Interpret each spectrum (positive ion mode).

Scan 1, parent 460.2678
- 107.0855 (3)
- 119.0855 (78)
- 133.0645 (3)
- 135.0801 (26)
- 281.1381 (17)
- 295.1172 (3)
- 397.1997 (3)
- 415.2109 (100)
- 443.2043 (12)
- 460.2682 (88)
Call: Best ion formula, uncertain: C26H38NO6+. Retention 0.8 min.
Assigned peaks: 460.2682: precursor; 415.2109: C24H31O6+; 281.1381: C15H21O5+; 135.0801: C9H11O+; 119.0855: C9H11+

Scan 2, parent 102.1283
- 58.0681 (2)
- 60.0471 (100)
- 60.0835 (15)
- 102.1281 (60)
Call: Best ion formula, uncertain: C6H16N+. Retention 1.0 min.

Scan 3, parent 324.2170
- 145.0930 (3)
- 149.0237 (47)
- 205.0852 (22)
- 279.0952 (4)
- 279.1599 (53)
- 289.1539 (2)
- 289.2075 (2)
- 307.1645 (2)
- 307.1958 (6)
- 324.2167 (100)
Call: Best ion formula, uncertain: C18H30NO4+. This scan alone may not settle the call. Retention 1.2 min.
Assigned peaks: 324.2167: precursor; 279.1599: C16H23O4+; 149.0237: C8H5O3+

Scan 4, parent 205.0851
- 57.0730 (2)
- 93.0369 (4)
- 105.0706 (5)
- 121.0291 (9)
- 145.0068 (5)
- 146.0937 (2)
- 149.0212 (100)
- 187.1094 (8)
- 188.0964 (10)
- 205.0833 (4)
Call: The ion is C12H13O3+. Some main peaks are unassigned, so the spectrum may be mixed. Retention 1.2 min.

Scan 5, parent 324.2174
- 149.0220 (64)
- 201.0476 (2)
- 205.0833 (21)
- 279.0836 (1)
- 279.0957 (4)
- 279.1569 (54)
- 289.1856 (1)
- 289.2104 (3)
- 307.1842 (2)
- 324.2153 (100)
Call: Best ion formula, uncertain: C18H30NO4+. This scan alone may not settle the call. Retention 1.3 min.

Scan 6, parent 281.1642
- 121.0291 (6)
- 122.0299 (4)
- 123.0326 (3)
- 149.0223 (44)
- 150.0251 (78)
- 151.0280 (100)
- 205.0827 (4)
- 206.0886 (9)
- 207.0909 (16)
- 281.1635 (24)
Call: Best ion formula, uncertain: C16H23O4+. What was isolated is the M+2 isotope of that ion. Retention 1.4 min.

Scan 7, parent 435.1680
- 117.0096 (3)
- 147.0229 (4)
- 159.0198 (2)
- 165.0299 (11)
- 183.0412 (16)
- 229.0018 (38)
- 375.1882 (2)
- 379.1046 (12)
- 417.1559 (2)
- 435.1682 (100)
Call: Ion C19H33O7P2+, likely [M+H]+ of C19H32O7P2; structure open. Retention 1.7 min.
Assigned peaks: 435.1682: precursor; 379.1046: C15H25O7P2+; 229.0018: C5H11O6P2+; 159.0198: C6H8O3P+
Ranked candidates for C19H32O7P2 [M+H]+: CC(C)(C)c1ccc(OP2OCC(CO)(COP(O)O)CO2)c(C(C)(C)C)c1 (in silico), p=0.18; none of these, p=0.82

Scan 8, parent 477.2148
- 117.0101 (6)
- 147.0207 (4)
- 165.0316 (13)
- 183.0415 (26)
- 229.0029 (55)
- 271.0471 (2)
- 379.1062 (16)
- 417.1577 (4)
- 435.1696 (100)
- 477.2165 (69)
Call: Best ion formula, uncertain: C22H39O7P2+. Retention 1.8 min.
Assigned peaks: 477.2165: precursor; 435.1696: C19H33O7P2+; 379.1062: C15H25O7P2+; 229.0029: C5H11O6P2+; 165.0316: C5H10O4P+; 147.0207: C5H8O3P+

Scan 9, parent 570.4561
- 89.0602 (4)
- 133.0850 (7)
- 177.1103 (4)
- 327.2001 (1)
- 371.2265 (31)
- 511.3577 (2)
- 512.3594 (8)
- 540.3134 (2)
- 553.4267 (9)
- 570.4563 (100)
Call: Ion C29H64NO9+, likely [M+NH4]+ of C29H60O9; structure open. This scan alone may not settle the call. Retention 2.1 min.
Assigned peaks: 570.4563: precursor; 371.2265: C16H35O9+; 133.0850: C6H13O3+; 89.0602: C4H9O2+
Ranked candidates for C29H60O9 [M+NH4]+: CCCCCCCCCCCC(C)OCCOCCOCCOCCOCCOCCOCCOCCO, p=0.20; CCCCCCCCCCCCCOCCOCCOCCOCCOCCOCCOCCOCCO, p=0.10; CC(C)CCCCCCCCCCOCCOCCOCCOCCOCCOCCOCCOCCO, p=0.03; none of these, p=0.67

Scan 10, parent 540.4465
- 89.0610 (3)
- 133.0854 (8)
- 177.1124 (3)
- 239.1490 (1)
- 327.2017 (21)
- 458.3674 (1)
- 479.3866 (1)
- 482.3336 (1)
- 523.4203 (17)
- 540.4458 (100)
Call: Ion C28H62NO8+, likely [M+NH4]+ of C28H58O8; structure open. Retention 2.6 min.
Assigned peaks: 540.4458: precursor; 523.4203: C28H59O8+; 327.2017: C14H31O8+; 239.1490: C10H23O6+
Ranked candidates for C28H58O8 [M+NH4]+: CCCCCCCCCCCCCCOCCOCCOCCOCCOCCOCCOCCO, p=0.26; CCCCCCCCCCCCC(C)OCCOCCOCCOCCOCCOCCOCCO (in silico), p=0.06; none of these, p=0.68

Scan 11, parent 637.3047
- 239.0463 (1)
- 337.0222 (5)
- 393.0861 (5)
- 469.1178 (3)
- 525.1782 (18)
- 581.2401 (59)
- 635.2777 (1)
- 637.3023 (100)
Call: Best ion formula, uncertain: C33H51O8P2+. This ion alone may not settle the call. Retention 2.6 min.
Assigned peaks: 637.3023: precursor; 581.2401: C29H43O8P2+; 525.1782: C25H35O8P2+; 469.1178: C21H27O8P2+; 393.0861: C15H23O8P2+; 337.0222: C11H15O8P2+

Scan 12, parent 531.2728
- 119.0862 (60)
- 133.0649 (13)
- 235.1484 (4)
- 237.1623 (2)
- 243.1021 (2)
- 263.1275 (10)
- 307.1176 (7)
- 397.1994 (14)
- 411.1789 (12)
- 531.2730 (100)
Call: Best ion formula, uncertain: C33H39O6+. This ion alone may not settle the call. Retention 2.6 min.
Assigned peaks: 531.2730: precursor; 411.1789: C24H27O6+; 397.1994: C24H29O5+; 307.1176: C16H19O6+; 263.1275: C15H19O4+; 235.1484: C18H19+; 133.0649: C9H9O+; 119.0862: C9H11+

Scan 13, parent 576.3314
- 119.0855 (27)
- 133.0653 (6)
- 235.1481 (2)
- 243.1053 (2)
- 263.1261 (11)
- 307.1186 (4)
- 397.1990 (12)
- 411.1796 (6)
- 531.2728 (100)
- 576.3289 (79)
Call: Neutral losses: C2H7N to 531.2728. Small ions: 119.0855 C9H11+. Tentative formulas, best first: C35H46NO6+ (100% of fragment height). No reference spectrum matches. Retention 2.7 min.

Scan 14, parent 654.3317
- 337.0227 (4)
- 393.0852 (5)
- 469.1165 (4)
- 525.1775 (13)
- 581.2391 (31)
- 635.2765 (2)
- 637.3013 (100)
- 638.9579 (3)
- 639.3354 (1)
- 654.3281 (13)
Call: Tentatively CC(C)(C)c1ccc(OP2(=O)OCC3(CO2)COP(=O)(Oc2ccc(C(C)(C)C)cc2C(C)(C)C)OC3)c(C(C)(C)C)c1 (C33H50O8P2, [M+NH4]+). Retention 2.7 min.
Assigned peaks: 654.3281: precursor; 637.3013: C33H51O8P2+; 581.2391: C29H43O8P2+; 525.1775: C25H35O8P2+; 393.0852: C15H23O8P2+; 337.0227: C11H15O8P2+
Ranked candidates for C33H50O8P2 [M+NH4]+: CC(C)(C)c1ccc(OP2(=O)OCC3(CO2)COP(=O)(Oc2ccc(C(C)(C)C)cc2C(C)(C)C)OC3)c(C(C)(C)C)c1, p=0.63; none of these, p=0.37

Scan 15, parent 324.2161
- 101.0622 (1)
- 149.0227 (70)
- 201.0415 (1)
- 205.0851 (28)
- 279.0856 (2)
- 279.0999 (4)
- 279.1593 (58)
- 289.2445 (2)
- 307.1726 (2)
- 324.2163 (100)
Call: Best ion formula, uncertain: C18H30NO4+. This scan alone may not settle the call. Retention 3.0 min.
Assigned peaks: 324.2163: precursor; 279.1593: C16H23O4+; 149.0227: C8H5O3+

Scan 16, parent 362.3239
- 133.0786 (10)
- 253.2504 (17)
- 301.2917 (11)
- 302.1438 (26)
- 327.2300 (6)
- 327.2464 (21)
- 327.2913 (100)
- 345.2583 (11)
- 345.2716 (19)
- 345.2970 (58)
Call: Best ion formula, uncertain: C20H44NO4+. This ion alone may not settle the call. Retention 3.0 min.

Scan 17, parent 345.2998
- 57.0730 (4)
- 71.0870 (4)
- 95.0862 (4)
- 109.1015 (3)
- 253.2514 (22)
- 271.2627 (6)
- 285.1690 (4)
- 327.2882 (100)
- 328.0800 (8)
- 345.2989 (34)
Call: Tentatively the lipid MG 17:0 (C20H40O4, [M+H]+). Retention 3.3 min.
Assigned peaks: 345.2989: precursor; 327.2882: C20H39O3+; 271.2627: C17H35O2+; 253.2514: C17H33O+; 95.0862: C7H11+

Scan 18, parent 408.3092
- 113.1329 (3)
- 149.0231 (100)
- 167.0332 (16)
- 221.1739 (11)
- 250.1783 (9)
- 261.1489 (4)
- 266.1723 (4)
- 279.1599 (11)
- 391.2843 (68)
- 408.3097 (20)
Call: Ion C24H42NO4+, likely [M+NH4]+ of C24H38O4; structure open. Class: Benzene and substituted derivatives. Retention 3.4 min.
Assigned peaks: 408.3097: precursor; 391.2843: C24H39O4+; 279.1599: C16H23O4+; 221.1739: C11H25O4+; 167.0332: C8H7O4+; 149.0231: C8H5O3+
Ranked candidates for C24H38O4 [M+NH4]+: Bis(2-ethylhexyl) terephthalate, CCCCC(CC)COC(=O)c1ccc(C(=O)OCC(CC)CCCC)cc1, p=0.30; bis(2-ethylhexyl) benzene-1,3-dicarboxylate, CCCCC(CC)COC(=O)c1cccc(C(=O)OCC(CC)CCCC)c1, p=0.09; dioctyl benzene-1,4-dicarboxylate, CCCCCCCCOC(=O)c1ccc(C(=O)OCCCCCCCC)cc1, p=0.06; bis(6-methylheptyl) benzene-1,3-dicarboxylate, CC(C)CCCCCOC(=O)c1cccc(C(=O)OCCCCCC(C)C)c1, p=0.04; dioctyl benzene-1,3-dicarboxylate, CCCCCCCCOC(=O)c1cccc(C(=O)OCCCCCCCC)c1, p=0.04; none of these, p=0.47

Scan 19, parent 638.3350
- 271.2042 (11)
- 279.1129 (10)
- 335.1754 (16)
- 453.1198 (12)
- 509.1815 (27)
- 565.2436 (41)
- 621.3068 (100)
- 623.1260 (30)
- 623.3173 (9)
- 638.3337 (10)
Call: Best ion formula, uncertain: C33H54NO7P2+. Retention 4.7 min.
Assigned peaks: 638.3337: precursor; 621.3068: C33H51O7P2+; 453.1198: C21H27O7P2+; 271.2042: C19H27O+
Ranked candidates for C33H50O7P2 [M+NH4]+: CC(C)(C)c1ccc(OP2OCC3(CO2)COP(=O)(Oc2ccc(C(C)(C)C)cc2C(C)(C)C)OC3)c(C(C)(C)C)c1, p=0.39; none of these, p=0.61

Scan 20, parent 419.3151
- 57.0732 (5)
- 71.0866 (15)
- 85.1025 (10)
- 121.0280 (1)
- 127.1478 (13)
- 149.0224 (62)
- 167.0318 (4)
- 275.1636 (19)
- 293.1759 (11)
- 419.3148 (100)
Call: Likely Diisononyl phthalate, CC(C)CCCCCCOC(=O)c1ccccc1C(=O)OCCCCCCC(C)C or a close isomer (C26H42O4, [M+H]+). Retention 4.9 min.
Assigned peaks: 419.3148: precursor; 293.1759: C17H25O4+; 275.1636: C17H23O3+; 149.0224: C8H5O3+; 127.1478: C9H19+
Ranked candidates for C26H42O4 [M+H]+: Diisononyl phthalate, CC(C)CCCCCCOC(=O)c1ccccc1C(=O)OCCCCCCC(C)C, p=0.76; Bis(3,5,5-trimethylhexyl) phthalate, CC(CCOC(=O)c1ccccc1C(=O)OCCC(C)CC(C)(C)C)CC(C)(C)C, p=0.08; none of these, p=0.16

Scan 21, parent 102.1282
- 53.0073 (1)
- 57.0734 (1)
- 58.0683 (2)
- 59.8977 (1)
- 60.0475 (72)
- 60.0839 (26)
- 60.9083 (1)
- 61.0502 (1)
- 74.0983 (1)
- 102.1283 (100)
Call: Best ion formula, uncertain: C6H16N+. Retention 5.0 min.

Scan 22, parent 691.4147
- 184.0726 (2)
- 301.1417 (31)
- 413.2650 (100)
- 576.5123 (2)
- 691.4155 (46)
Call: Best ion formula, uncertain: C40H60NaO8+. Retention 5.0 min.
Assigned peaks: 691.4155: precursor; 413.2650: C24H38NaO4+

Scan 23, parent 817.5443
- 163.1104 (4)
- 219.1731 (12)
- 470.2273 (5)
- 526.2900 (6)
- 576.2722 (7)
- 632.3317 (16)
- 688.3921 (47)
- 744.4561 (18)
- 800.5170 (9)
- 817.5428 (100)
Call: Best ion formula, uncertain: C48H73N4O7+. This scan alone may not settle the call. Retention 5.1 min.
Assigned peaks: 817.5428: precursor; 800.5170: C48H70N3O7+; 744.4561: C44H62N3O7+; 688.3921: C40H54N3O7+; 632.3317: C36H46N3O7+; 576.2722: C32H38N3O7+; 526.2900: C29H40N3O6+; 470.2273: C25H32N3O6+

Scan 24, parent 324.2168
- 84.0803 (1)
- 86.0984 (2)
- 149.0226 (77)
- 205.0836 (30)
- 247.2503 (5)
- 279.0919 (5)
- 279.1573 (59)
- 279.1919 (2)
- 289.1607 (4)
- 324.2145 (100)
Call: The ion is C18H30NO4+. This scan alone may not settle the call. Retention 5.1 min.
Assigned peaks: 324.2145: precursor; 279.1573: C16H23O4+; 149.0226: C8H5O3+

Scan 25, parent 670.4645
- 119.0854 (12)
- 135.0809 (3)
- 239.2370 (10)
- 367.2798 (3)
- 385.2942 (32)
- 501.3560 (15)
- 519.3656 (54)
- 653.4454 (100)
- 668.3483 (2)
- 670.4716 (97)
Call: Best ion formula, uncertain: C40H64NO7+. Retention 5.2 min.
Assigned peaks: 670.4716: precursor; 519.3656: C31H51O6+; 501.3560: C31H49O5+; 385.2942: C22H41O5+; 239.2370: C16H31O+; 119.0854: C9H11+

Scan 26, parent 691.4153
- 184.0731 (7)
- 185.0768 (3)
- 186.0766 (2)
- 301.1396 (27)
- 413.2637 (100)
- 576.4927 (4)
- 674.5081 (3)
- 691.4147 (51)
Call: Ion C40H60NaO8+, likely [M+Na]+ of C40H60O8; structure open. Retention 5.5 min.
Assigned peaks: 691.4147: precursor; 413.2637: C24H38NaO4+; 301.1396: C16H22NaO4+

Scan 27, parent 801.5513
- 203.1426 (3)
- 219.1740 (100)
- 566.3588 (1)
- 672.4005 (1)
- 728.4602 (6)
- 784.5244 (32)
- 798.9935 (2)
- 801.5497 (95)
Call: Tentatively Irganox 3114, CC(C)(C)c1cc(Cn2c(=O)n(Cc3cc(C(C)(C)C)c(O)c(C(C)(C)C)c3)c(=O)n(Cc3cc(C(C)(C)C)c(O)c(C(C)(C)C)c3)c2=O)cc(C(C)(C)C)c1O (C48H69N3O6, [M+NH4]+). Retention 5.7 min.
Assigned peaks: 801.5497: precursor; 784.5244: C48H70N3O6+; 728.4602: C44H62N3O6+; 219.1740: C15H23O+
Ranked candidates for C48H69N3O6 [M+NH4]+: Irganox 3114, CC(C)(C)c1cc(Cn2c(=O)n(Cc3cc(C(C)(C)C)c(O)c(C(C)(C)C)c3)c(=O)n(Cc3cc(C(C)(C)C)c(O)c(C(C)(C)C)c3)c2=O)cc(C(C)(C)C)c1O, p=0.66; none of these, p=0.34

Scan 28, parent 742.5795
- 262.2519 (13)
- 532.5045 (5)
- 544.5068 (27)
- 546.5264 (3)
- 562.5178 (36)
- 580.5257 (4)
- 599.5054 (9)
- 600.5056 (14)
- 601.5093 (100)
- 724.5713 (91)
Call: The ion is C42H80NO9+. Retention 6.1 min.
Assigned peaks: 724.5713: C42H78NO8+; 599.5054: C39H67O4+; 562.5178: C36H68NO3+; 544.5068: C36H66NO2+; 262.2519: C18H32N+

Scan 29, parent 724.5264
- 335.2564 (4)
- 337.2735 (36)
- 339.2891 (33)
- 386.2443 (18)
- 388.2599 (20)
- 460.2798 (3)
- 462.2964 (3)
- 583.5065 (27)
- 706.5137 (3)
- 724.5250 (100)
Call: Tentatively the lipid PE O-36:5 (C41H74NO7P, [M+H]+). Retention 6.5 min.
Assigned peaks: 724.5250: precursor; 706.5137: C41H73NO6P+; 583.5065: C39H67O3+; 462.2964: C23H45NO6P+; 460.2798: C23H43NO6P+; 388.2599: C20H39NO4P+; 386.2443: C20H37NO4P+; 339.2891: C21H39O3+; 337.2735: C21H37O3+; 335.2564: C21H35O3+

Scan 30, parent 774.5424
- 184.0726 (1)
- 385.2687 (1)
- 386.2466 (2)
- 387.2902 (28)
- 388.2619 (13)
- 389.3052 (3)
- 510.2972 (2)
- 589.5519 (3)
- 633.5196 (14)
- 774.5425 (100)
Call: Tentatively the lipid PE O-40:8 (C45H76NO7P, [M+H]+). Retention 6.5 min.
Assigned peaks: 774.5425: precursor; 589.5519: C39H73O3+; 510.2972: C27H45NO6P+; 389.3052: C25H41O3+; 387.2902: C25H39O3+; 184.0726: C5H15NO4P+

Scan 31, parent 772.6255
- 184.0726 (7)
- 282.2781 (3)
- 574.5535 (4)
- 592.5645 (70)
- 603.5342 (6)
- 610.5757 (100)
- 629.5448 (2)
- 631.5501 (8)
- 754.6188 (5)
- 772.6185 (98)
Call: Neutral losses: C6H10O5 to 610.5757, C6H12O6 to 592.5645. No formula scored well. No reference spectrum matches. Retention 7.0 min.

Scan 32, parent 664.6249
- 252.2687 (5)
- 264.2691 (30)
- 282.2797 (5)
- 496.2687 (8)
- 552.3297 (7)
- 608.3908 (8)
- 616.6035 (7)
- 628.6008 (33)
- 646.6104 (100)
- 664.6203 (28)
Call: Tentatively the lipid Cer 42:2;O3 (C42H81NO4, [M+H]+). Retention 7.8 min.
Assigned peaks: 664.6203: precursor; 646.6104: C42H80NO3+; 628.6008: C42H78NO2+; 616.6035: C41H78NO2+; 282.2797: C18H36NO+; 264.2691: C18H34N+; 252.2687: C17H34N+

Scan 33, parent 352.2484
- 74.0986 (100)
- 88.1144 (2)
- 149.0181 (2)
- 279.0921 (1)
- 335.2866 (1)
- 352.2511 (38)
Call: Best ion formula, uncertain: C20H34NO4+. This scan alone may not settle the call. Retention 11.1 min.

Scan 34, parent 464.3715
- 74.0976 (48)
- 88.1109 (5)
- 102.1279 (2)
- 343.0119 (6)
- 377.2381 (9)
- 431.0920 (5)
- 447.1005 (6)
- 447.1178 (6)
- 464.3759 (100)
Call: Best ion formula, uncertain: C28H50NO4+. This scan alone may not settle the call. Retention 11.2 min.

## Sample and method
Source: Mus musculus
Sample metadata: time: 16 weeks of age; material: sciatic nerve; treatment: high-fat diet; strain: C57BL/6
Dataset: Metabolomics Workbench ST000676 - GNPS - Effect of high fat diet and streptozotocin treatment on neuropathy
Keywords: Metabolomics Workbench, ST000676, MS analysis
